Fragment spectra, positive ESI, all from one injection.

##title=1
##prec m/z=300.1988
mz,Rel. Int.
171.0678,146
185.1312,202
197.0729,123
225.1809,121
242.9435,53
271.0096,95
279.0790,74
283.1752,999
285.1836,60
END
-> [M+NH4]+ of C12H26O7; best candidate, uncertain: Hexaethylene glycol, OCCOCCOCCOCCOCCOCCO. This scan alone may not settle the call. It comes off at 2.3 min.
Assigned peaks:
283.1752 C12H27O7+ (NH3 lost)
Possible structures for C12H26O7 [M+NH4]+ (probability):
Hexaethylene glycol, OCCOCCOCCOCCOCCOCCO 53%
none of these 47%

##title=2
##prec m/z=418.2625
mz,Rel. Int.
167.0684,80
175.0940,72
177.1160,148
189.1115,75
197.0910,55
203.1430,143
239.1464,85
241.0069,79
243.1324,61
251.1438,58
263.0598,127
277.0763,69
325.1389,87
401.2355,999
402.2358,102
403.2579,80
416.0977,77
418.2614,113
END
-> C17H40NO10+; most likely C17H36O10 as [M+NH4]+. No structure assigned. Class: Glycerolipids. This scan alone may not settle the call. It comes off at 2.5 min.
Assigned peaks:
177.1160 C11H15NO+•
189.1115 C9H17O4+
203.1430 C14H19O+
401.2355 C17H37O10+ (NH3 lost)
402.2358 C16H36NO10+ (CH4 lost)
418.2614 precursor

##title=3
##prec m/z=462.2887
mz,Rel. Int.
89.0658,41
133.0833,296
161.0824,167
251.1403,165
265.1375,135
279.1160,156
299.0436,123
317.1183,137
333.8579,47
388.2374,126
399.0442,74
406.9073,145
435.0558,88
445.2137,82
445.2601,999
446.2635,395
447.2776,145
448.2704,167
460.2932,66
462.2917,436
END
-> Ion formula probably C19H44NO11+. This scan alone may not settle the call. It comes off at 2.6 min.

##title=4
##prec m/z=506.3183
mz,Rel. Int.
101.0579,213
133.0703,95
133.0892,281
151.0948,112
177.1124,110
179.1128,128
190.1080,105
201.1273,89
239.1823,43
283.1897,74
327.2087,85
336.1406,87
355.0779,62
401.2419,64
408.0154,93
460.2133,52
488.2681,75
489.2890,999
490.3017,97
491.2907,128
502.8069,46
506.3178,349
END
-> Composition C21H48NO12+; not identified further. Class: Glycerolipids. This scan alone may not settle the call. It comes off at 2.7 min.
Assigned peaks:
177.1124 C8H17O4+
190.1080 C8H16NO4+
201.1273 C14H17O+
489.2890 C21H45O12+ (NH3 lost)
506.3178 precursor

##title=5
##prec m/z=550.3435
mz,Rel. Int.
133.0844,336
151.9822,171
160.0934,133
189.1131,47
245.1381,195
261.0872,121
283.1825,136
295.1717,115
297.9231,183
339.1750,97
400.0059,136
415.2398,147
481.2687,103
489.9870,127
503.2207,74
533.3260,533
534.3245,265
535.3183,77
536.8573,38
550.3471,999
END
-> Composition C23H52NO13+; not identified further. This scan alone may not settle the call. It comes off at 2.8 min.

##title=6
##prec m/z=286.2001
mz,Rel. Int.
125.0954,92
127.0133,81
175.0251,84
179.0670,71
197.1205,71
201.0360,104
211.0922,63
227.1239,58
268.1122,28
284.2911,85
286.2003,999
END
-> Ion formula probably C15H28NO4+. This scan alone may not settle the call. It comes off at 3.4 min.

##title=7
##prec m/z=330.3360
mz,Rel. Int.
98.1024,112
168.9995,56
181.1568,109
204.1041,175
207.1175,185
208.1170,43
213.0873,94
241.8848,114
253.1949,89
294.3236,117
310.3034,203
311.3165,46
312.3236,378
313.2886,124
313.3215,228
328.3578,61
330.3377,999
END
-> Ion formula probably C20H44NO2+. It comes off at 6.1 min.

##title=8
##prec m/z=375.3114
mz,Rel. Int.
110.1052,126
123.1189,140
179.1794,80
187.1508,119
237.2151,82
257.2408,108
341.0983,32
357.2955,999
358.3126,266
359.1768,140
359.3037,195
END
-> Ion formula probably C21H43O5+. This scan alone may not settle the call. Some main peaks are unassigned, so the spectrum may be mixed. It comes off at 6.9 min.

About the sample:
Organism: Homo sapiens
Instrument: maXis
Study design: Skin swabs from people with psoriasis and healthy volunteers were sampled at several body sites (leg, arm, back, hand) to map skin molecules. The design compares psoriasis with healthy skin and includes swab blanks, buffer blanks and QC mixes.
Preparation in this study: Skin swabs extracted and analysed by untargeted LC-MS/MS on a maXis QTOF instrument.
Material: skin swab
Clinical group: healthy
Project: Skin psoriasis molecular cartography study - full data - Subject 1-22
